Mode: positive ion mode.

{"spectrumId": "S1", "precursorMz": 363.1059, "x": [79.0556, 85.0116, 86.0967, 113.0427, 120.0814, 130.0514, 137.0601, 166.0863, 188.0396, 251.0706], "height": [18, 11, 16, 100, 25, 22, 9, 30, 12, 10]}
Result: C14H23N2O5S2+; most likely C14H22N2O5S2 as [M+H]+. No structure assigned. Likely class: Carboxylic acids and derivatives. Confidence 0.76. Retention time: 219 s.
Peak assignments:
251.0706 C8H15N2O5S+ loss of C6H8S
188.0396 C7H10NO3S+ loss of C7H13NO2S
166.0863 C9H12NO2+ loss of C5H11NO3S2
137.0601 C8H9O2+
130.0514 C5H8NO3+
120.0814 C8H10N+
113.0427 C6H9S+
86.0967 C5H12N+
85.0116 C4H5S+
79.0556 C6H7+
Structure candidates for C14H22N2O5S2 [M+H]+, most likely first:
O=C(CCC(NCC=CC=CCS)C(=O)O)NC(CS)C(=O)O (in silico), p=0.20
other, p=0.80

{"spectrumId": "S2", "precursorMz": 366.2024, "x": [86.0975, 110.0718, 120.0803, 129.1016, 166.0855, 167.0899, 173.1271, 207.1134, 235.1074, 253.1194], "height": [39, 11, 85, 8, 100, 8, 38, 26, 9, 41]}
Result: Tentatively Leu-Ser-Phe, CC(C)CC(N)C(=O)NC(CO)C(=O)NC(Cc1ccccc1)C(=O)O or a related isomer (C18H27N3O5, [M+H]+). Likely class: Polypeptides. Confidence 0.52. Retention time: 223 s.
Peak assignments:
253.1194 C12H17N2O4+ loss of C6H11NO
235.1074 C12H15N2O3+ loss of C6H13NO2
207.1134 C11H15N2O2+ loss of C7H13NO3
166.0855 C9H12NO2+
129.1016 C6H13N2O+
120.0803 C8H10N+
110.0718 C5H8N3+
86.0975 C5H12N+
Structure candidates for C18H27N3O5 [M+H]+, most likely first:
Leu-Ser-Phe, CC(C)CC(N)C(=O)NC(CO)C(=O)NC(Cc1ccccc1)C(=O)O, p=0.32
Ile-Ser-Phe, CCC(C)C(N)C(=O)NC(CO)C(=O)NC(Cc1ccccc1)C(=O)O, p=0.10
other, p=0.58

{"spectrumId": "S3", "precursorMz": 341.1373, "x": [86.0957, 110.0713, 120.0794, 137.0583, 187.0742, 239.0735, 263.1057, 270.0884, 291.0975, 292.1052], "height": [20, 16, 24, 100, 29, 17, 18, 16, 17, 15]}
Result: Fragments with one fitting formula: 86.0957 C5H12N+. Often a marker: 86.0957 (leucine or isoleucine immonium); isomers are possible. Formula: undetermined. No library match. Retention time: 225 s.

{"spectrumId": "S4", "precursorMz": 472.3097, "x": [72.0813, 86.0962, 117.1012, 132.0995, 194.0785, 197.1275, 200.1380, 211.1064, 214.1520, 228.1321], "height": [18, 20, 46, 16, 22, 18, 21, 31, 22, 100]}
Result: Tentative composition C22H42N5O6+. This scan alone may not settle the call. Confidence 0.79. Retention time: 230 s.
Peak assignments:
228.1321 C5H18N5O5+
194.0785 C5H12N3O5+
86.0962 C5H12N+
72.0813 C4H10N+

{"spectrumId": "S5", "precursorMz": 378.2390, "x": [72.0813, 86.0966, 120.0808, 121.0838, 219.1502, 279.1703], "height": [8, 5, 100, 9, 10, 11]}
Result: C20H32N3O4+; most likely C20H31N3O4 as [M+H]+. No structure assigned. Confidence 0.98. Retention time: 237 s.
Peak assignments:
279.1703 C15H23N2O3+ loss of C5H9NO
219.1502 C13H19N2O+ loss of C7H13NO3
120.0808 C8H10N+
86.0966 C5H12N+
72.0813 C4H10N+
Structure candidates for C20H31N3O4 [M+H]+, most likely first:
Phe-Val-Ile, CCC(C)C(NC(=O)C(NC(=O)C(N)Cc1ccccc1)C(C)C)C(=O)O, p=0.05
Phe-Leu-Val, CC(C)CC(NC(=O)C(N)Cc1ccccc1)C(=O)NC(C(=O)O)C(C)C, p=0.05
Phe-Ile-Val, CCC(C)C(NC(=O)C(N)Cc1ccccc1)C(=O)NC(C(=O)O)C(C)C, p=0.04
other, p=0.86

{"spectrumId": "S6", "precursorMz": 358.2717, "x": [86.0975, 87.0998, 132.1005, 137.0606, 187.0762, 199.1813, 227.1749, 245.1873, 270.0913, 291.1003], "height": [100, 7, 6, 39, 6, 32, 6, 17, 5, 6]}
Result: Tentatively Leu-Leu-Ile, CCC(C)C(NC(=O)C(CC(C)C)NC(=O)C(N)CC(C)C)C(=O)O or a related isomer (C18H35N3O4, [M+H]+). Confidence 0.51. Retention time: 238 s.
Peak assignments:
245.1873 C12H25N2O3+ loss of C6H11NO
227.1749 C12H23N2O2+ loss of C6H13NO2
199.1813 C11H23N2O+ loss of C7H13NO3
187.0762 C12H11O2+ loss of C6H25N3O2
137.0606 C8H9O2+
86.0975 C5H12N+
Structure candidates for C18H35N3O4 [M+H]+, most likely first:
Leu-leu-leu, CC(C)CC(N)C(=O)NC(CC(C)C)C(=O)NC(CC(C)C)C(=O)O, p=0.12
Leu-Leu-Ile, CCC(C)C(NC(=O)C(CC(C)C)NC(=O)C(N)CC(C)C)C(=O)O, p=0.05
Ile-Ile-Ile, CCC(C)C(N)C(=O)NC(C(=O)NC(C(=O)O)C(C)CC)C(C)CC, p=0.04
Leu-Ile-Leu, CCC(C)C(NC(=O)C(N)CC(C)C)C(=O)NC(CC(C)C)C(=O)O, p=0.04
Ile-Ile-Leu, CCC(C)C(N)C(=O)NC(C(=O)NC(CC(C)C)C(=O)O)C(C)CC, p=0.03
other, p=0.72

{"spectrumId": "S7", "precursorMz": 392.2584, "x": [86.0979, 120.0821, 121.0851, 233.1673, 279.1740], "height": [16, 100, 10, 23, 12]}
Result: Tentatively Phe-Ile-Leu, CCC(C)C(NC(=O)C(N)Cc1ccccc1)C(=O)NC(CC(C)C)C(=O)O or a related isomer (C21H33N3O4, [M+H]+). Likely class: Polypeptides. Confidence 0.52. Retention time: 255 s.
Peak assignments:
279.1740 C20H23O+ loss of CH11N3O3
233.1673 C14H21N2O+ loss of C7H13NO3
120.0821 C8H10N+
86.0979 C5H12N+

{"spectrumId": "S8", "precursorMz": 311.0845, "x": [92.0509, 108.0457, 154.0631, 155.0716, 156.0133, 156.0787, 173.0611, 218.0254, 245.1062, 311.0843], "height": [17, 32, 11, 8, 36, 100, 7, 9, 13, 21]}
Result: [M+H]+ of C12H14N4O4S, probably Sulfadimethoxine, COc1cc(NS(=O)(=O)c2ccc(N)cc2)nc(OC)n1. Likely class: Benzene and substituted derivatives. Confidence 0.79. Retention time: 261 s.
Peak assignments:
311.0843 C12H15N4O4S+ (precursor)
245.1062 C12H13N4O2+ loss of H2O2S
218.0254 C6H8N3O4S+ (piece *S(=O)(=O)Nc1cc(OC)nc(OC)n1)
156.0133 C6H6NO2S+ (piece *S(=O)(=O)c1ccc(N)cc1)
155.0716 C8H11O3+ loss of C4H4N4OS
108.0457 C6H6NO+
92.0509 C6H6N+ (piece *c1ccc(N)cc1)
Structure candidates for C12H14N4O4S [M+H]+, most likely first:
Sulfadimethoxine, COc1cc(NS(=O)(=O)c2ccc(N)cc2)nc(OC)n1, p=0.79
sulphamoprine, COc1cc(OC)nc(NS(=O)(=O)c2ccc(N)cc2)n1, p=0.09
Sulfadoxine, COc1ncnc(NS(=O)(=O)c2ccc(N)cc2)c1OC, p=0.05
other, p=0.07

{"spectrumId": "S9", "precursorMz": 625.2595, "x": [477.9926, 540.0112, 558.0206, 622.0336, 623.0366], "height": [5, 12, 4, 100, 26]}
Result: Tentative composition C36H37N2O8+. Some main peaks are unassigned, so the spectrum may be mixed. Retention time: 288 s.

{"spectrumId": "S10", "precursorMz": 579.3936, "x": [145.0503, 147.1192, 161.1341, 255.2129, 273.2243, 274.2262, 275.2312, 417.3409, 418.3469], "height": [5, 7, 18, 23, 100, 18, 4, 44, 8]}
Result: [M+H]+ of C33H54O8; probably Timosaponin a1, CC1CCC2(OC1)OC1CC3C4CCC5CC(OC6OC(CO)C(O)C(O)C6O)CCC5(C)C4CCC3(C)C1C2C or a near isomer. Confidence 0.71. Retention time: 305 s.
Peak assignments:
417.3409 C27H45O3+ loss of C6H10O5
273.2243 C19H29O+
255.2129 C19H27+
161.1341 C12H17+
145.0503 C6H9O4+
Structure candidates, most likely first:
Timosaponin a1, CC1CCC2(OC1)OC1CC3C4CCC5CC(OC6OC(CO)C(O)C(O)C6O)CCC5(C)C4CCC3(C)C1C2C as [M+H]+, p=0.20
Asparagoside B, CC(CCC1(O)OC2CC3C4CCC5CC(O)CCC5(C)C4CCC3(C)C2C1C)COC1OC(CO)C(O)C(O)C1O as [M+H-H2O]+, p=0.07
other, p=0.73

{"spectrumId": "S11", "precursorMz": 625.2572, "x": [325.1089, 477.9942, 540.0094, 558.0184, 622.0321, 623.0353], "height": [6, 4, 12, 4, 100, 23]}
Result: Tentative composition C36H37N2O8+. Some main peaks are unassigned, so the spectrum may be mixed. Retention time: 321 s.

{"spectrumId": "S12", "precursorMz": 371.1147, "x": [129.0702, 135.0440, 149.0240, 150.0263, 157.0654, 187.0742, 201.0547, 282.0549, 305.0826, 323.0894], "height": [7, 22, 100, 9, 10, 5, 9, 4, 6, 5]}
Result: Tentatively OC1OCC2C(c3ccc4c(c3)OCO4)OC(c3ccc4c(c3)OCO4)C12 or a related isomer (C20H18O7, [M+H]+). Likely class: Furanoid lignans. Confidence 0.50. Retention time: 325 s.
Peak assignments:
323.0894 C19H15O5+ loss of CH4O2
305.0826 C19H13O4+ loss of CH6O3
201.0547 C12H9O3+ loss of C8H10O4
187.0742 C12H11O2+ loss of C8H8O5
157.0654 C11H9O+
149.0240 C8H5O3+
135.0440 C8H7O2+
129.0702 C10H9+
Structure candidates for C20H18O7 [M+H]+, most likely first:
Sesaminone, O=C(c1ccc2c(c1)OCO2)C1COC(c2ccc3c(c2)OCO3)C1CO, p=0.15
4-Hydroxysesamin, OC1OC(c2ccc3c(c2)OCO3)C2COC(c3ccc4c(c3)OCO4)C12, p=0.09
paulownin, OC12COC(c3ccc4c(c3)OCO4)C1COC2c1ccc2c(c1)OCO2, p=0.07
OC1OCC2C(c3ccc4c(c3)OCO4)OC(c3ccc4c(c3)OCO4)C12, p=0.03
OC1(c2ccc3c(c2)OCO3)OCC2C(c3ccc4c(c3)OCO4)OCC21 (in silico), p=0.03
other, p=0.63

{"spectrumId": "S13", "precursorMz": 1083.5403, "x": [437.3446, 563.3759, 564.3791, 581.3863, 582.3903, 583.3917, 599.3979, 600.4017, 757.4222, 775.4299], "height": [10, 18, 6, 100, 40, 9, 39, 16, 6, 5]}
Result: Tentative composition C54H83O22+. Some main peaks are unassigned, so the spectrum may be mixed. Retention time: 330 s.

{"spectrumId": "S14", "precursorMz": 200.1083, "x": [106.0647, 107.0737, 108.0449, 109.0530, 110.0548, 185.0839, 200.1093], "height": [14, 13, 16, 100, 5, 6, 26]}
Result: Tentatively 3-(4-methylanilino)phenol, Cc1ccc(Nc2cccc(O)c2)cc1 or a related isomer (C13H13NO, [M+H]+). Confidence 0.51. Retention time: 336 s.
Peak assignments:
200.1093 C13H14NO+ (precursor)
108.0449 C6H6NO+ loss of C7H8
106.0647 C7H8N+ loss of C6H6O

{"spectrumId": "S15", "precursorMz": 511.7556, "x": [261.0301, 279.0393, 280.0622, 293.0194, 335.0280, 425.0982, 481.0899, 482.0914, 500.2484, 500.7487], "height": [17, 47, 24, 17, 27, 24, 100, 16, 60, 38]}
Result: Formula: undetermined. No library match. Retention time: 348 s.

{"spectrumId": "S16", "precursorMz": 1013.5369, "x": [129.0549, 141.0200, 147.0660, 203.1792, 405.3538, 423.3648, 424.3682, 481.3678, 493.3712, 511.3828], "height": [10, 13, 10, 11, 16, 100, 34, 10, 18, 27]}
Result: C51H81O20+; most likely C51H80O20 as [M+H]+. No structure assigned. Likely class: Prenol lipids. Confidence 0.80. Retention time: 352 s.
Peak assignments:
481.3678 C32H49O3+
423.3648 C30H47O+
405.3538 C30H45+
203.1792 C15H23+
147.0660 C6H11O4+
141.0200 C6H5O4+
129.0549 C6H9O3+
Structure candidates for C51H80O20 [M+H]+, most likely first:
CC1OC(OC2C(OC3C(OC4CCC5(C)C(CCC6(C)C5CC=C5C7CC(C)(C)CC(OC=CC(=O)O)C7(C)CCC56C)C4(C)CO)OC(C(=O)O)C(O)C3O)OC(CO)C(O)C2O)C(O)C(O)C1O, p=0.45
other, p=0.55

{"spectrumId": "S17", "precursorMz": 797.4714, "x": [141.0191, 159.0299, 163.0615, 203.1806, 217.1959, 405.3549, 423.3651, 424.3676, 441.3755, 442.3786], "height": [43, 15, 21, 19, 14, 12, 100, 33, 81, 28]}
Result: Tentatively Soyasaponin III, CC1(C)CC(O)C2(C)CCC3(C)C(=CCC4C5(C)CCC(OC6OC(C(=O)O)C(O)C(O)C6OC6OC(CO)C(O)C(O)C6O)C(C)(CO)C5CCC43C)C2C1 or a related isomer (C42H68O14, [M+H]+). Likely class: Prenol lipids. Confidence 0.69. Retention time: 353 s.
Peak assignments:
441.3755 C30H49O2+
423.3651 C30H47O+
217.1959 C16H25+
203.1806 C15H23+
163.0615 C6H11O5+
159.0299 C6H7O5+
141.0191 C6H5O4+
Structure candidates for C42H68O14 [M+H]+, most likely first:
Soyasaponin III, CC1(C)CC(O)C2(C)CCC3(C)C(=CCC4C5(C)CCC(OC6OC(C(=O)O)C(O)C(O)C6OC6OC(CO)C(O)C(O)C6O)C(C)(CO)C5CCC43C)C2C1, p=0.69
CC1(C)CC2C3=CCC4C5(C)CCC(OC6OC(C(=O)O)C(O)C(O)C6OC6OC(CO)C(O)C(O)C6O)C(C)(CO)C5CCC4(C)C3(C)CCC2(C)CC1O, p=0.07
other, p=0.24

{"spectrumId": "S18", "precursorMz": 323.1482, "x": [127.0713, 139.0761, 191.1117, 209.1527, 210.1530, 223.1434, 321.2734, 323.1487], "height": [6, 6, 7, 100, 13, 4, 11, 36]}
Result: C15H24NaO6+; most likely C15H24O6 as [M+Na]+. No structure assigned. This scan alone may not settle the call. Confidence 0.72. Retention time: 361 s.
Peak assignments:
323.1487 C15H24NaO6+ (precursor)
139.0761 C8H11O2+ loss of C7H13NaO4
Structure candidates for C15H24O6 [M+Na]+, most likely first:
2-[2-(2-prop-2-enoyloxypropoxy)propoxy]propyl prop-2-enoate, C=CC(=O)OCC(C)OCC(C)OCC(C)OC(=O)C=C, p=0.10
C=CC(=O)OC(C)COCC(C)OCC(C)OC(=O)C=C, p=0.03
other, p=0.87

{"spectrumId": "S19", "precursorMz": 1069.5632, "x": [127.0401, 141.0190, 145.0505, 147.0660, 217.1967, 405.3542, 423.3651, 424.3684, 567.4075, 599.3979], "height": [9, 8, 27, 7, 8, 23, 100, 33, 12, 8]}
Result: [M+H]+ of C54H84O21; probably Soyasaponin bg, CC1=C(O)C(=O)CC(OC2CC(C)(C)CC3C4=CCC5C6(C)CCC(OC7OC(C(=O)O)C(O)C(O)C7OC7OC(CO)C(O)C(O)C7OC7OC(C)C(O)C(O)C7O)C(C)(CO)C6CCC5(C)C4(C)CCC23C)O1 or a near isomer. Confidence 0.72. Retention time: 366 s.
Peak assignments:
423.3651 C30H47O+
405.3542 C30H45+
217.1967 C16H25+
147.0660 C6H11O4+
145.0505 C6H9O4+
141.0190 C6H5O4+
127.0401 C6H7O3+
Structure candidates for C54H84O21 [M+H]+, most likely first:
Soyasaponin bg, CC1=C(O)C(=O)CC(OC2CC(C)(C)CC3C4=CCC5C6(C)CCC(OC7OC(C(=O)O)C(O)C(O)C7OC7OC(CO)C(O)C(O)C7OC7OC(C)C(O)C(O)C7O)C(C)(CO)C6CCC5(C)C4(C)CCC23C)O1, p=0.72
other, p=0.28

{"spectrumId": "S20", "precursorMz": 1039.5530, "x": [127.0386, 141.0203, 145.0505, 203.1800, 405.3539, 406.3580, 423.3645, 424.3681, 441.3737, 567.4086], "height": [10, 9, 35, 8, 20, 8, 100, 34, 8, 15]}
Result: [M+H]+ of C53H82O20; probably 3-Rha(1-2)Ara(1-2)GluA-22-DDMP Soyasaponenol B (NMR), CC1=C(O)C(=O)CC(OC2CC(C)(C)CC3C4=CCC5C6(C)CCC(OC7OC(C(=O)O)C(O)C(O)C7OC7OCC(O)C(O)C7OC7OC(C)C(O)C(O)C7O)C(C)(CO)C6CCC5(C)C4(C)CCC23C)O1 or a near isomer. Likely class: Organooxygen compounds. Confidence 0.80. Retention time: 371 s.
Peak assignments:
441.3737 C30H49O2+
423.3645 C30H47O+
405.3539 C30H45+
203.1800 C15H23+
145.0505 C6H9O4+
127.0386 C6H7O3+
Structure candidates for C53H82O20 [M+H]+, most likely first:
3-Rha(1-2)Ara(1-2)GluA-22-DDMP Soyasaponenol B (NMR), CC1=C(O)C(=O)CC(OC2CC(C)(C)CC3C4=CCC5C6(C)CCC(OC7OC(C(=O)O)C(O)C(O)C7OC7OCC(O)C(O)C7OC7OC(C)C(O)C(O)C7O)C(C)(CO)C6CCC5(C)C4(C)CCC23C)O1, p=0.80
other, p=0.20

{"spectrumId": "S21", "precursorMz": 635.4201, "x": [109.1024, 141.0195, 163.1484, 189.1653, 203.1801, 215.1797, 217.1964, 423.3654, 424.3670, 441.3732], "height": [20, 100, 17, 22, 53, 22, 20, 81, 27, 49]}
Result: C36H59O9+; most likely C36H58O9 as [M+H]+. No structure assigned. Confidence 0.86. Retention time: 376 s.
Peak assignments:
441.3732 C30H49O2+ loss of C6H10O7
423.3654 C30H47O+
217.1964 C16H25+
215.1797 C16H23+
203.1801 C15H23+
189.1653 C14H21+
163.1484 C12H19+
141.0195 C6H5O4+
109.1024 C8H13+
Structure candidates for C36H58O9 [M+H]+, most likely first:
soyasapogenol B 3-O-beta-glucuronide, CC1(C)CC(O)C2(C)CCC3(C)C(=CCC4C5(C)CCC(OC6OC(C(=O)O)C(O)C(O)C6O)C(C)(CO)C5CCC43C)C2C1, p=0.17
other, p=0.83

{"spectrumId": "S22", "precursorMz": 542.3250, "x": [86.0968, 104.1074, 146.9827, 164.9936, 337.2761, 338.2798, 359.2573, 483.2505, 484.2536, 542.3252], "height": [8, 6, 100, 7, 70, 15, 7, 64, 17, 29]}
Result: C26H50NNaO7P+; most likely C26H50NO7P as [M+Na]+. No structure assigned. Likely class: Glycerophospholipids. Confidence 1.00. Retention time: 404 s.
Peak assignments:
542.3252 C26H50NNaO7P+ (precursor)
483.2505 C23H41NaO7P+ loss of C3H9N
337.2761 C21H37O3+
164.9936 C2H7NaO5P+
146.9827 C2H5NaO4P+
104.1074 C5H14NO+
86.0968 C5H12N+

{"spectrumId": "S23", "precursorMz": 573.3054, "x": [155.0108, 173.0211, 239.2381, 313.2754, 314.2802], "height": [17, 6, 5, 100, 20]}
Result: Probably LPI 16:0, C25H49O12P, as [M+H]+. Confidence 0.90. Retention time: 407 s.
Peak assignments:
313.2754 C19H37O3+
239.2381 C16H31O+
173.0211 C3H10O6P+
155.0108 C3H8O5P+

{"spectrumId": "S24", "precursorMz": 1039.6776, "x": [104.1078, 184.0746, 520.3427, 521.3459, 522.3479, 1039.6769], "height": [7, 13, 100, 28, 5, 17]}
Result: Tentative composition C52H101N2O14P2+. Some main peaks are unassigned, so the spectrum may be mixed. Retention time: 409 s.

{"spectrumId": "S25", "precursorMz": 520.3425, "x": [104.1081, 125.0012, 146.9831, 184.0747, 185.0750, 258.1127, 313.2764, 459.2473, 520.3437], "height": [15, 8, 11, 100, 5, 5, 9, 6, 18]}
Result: A weak lead: LPC 18:2, C26H50NO7P, [M+H]+. Confidence 0.54. Retention time: 415 s.
Peak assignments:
520.3437 C26H51NO7P+ (precursor)
313.2764 C19H37O3+
146.9831 C4H4O4P+
125.0012 C2H6O4P+
104.1081 C5H14NO+

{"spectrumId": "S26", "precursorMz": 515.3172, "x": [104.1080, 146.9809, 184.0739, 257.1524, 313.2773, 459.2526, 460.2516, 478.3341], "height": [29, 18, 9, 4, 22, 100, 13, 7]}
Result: Mass differences fit C4H8 to 459.2526. Fragments with one fitting formula: 104.1080 C5H14NO+. Often a marker: 104.1080 (choline); isomers are possible. Formula: undetermined. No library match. Retention time: 422 s.

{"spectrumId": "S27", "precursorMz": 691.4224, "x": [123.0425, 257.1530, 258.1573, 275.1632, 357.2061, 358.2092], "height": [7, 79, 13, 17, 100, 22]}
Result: Tentative composition C40H60NaO8+. Likely class: Prenol lipids. Confidence 0.82. Retention time: 423 s.
Peak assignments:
123.0425 C5H8NaO2+

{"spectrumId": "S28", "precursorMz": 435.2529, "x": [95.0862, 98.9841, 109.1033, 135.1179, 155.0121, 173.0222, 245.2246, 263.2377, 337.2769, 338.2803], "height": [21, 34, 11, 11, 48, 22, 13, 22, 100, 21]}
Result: A weak lead: LPA 18:2, C21H39O7P, [M+H]+. Confidence 0.58. Retention time: 429 s.
Peak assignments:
337.2769 C21H37O3+ loss of H3PO4
263.2377 C18H31O+ loss of C3H9O6P
173.0222 C3H10O6P+
135.1179 C10H15+
98.9841 H4O4P+
95.0862 C7H11+

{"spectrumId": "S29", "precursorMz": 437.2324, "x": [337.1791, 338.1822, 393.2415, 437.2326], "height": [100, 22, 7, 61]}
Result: Tentative composition C25H34NaO5+. Confidence 0.66. Retention time: 444 s.
Peak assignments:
437.2326 C25H34NaO5+ (precursor)
393.2415 C24H34NaO3+ loss of CO2

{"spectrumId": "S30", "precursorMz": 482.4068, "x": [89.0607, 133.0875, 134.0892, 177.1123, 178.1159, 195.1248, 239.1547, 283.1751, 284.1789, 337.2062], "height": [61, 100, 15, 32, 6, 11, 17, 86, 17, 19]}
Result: C25H56NO7+; most likely C25H52O7 as [M+NH4]+. No structure assigned. Likely class: Organooxygen compounds. Confidence 0.88. Retention time: 489 s.
Peak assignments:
283.1751 C12H27O7+ loss of C13H29N
195.1248 C8H19O5+
Structure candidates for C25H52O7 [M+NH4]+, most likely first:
CCCCCCCCCCCCCOCCOCCOCCOCCOCCOCCO, p=0.24
CCCCCCCCCCCC(C)OCCOCCOCCOCCOCCOCCO (in silico), p=0.08
other, p=0.68

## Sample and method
Source given for the study: food metagenome
Instrument: maXis
Study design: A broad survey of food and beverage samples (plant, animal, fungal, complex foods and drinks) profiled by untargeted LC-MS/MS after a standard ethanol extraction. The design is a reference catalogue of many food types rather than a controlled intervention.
Material: Hummus
Setting: solid material, frozen
Method: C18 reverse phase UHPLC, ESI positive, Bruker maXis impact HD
Food category: food_source_plant
Extract: ethanol-water (19:1)
Study: GFOP - Food - Beverage - Data set 1
Tags: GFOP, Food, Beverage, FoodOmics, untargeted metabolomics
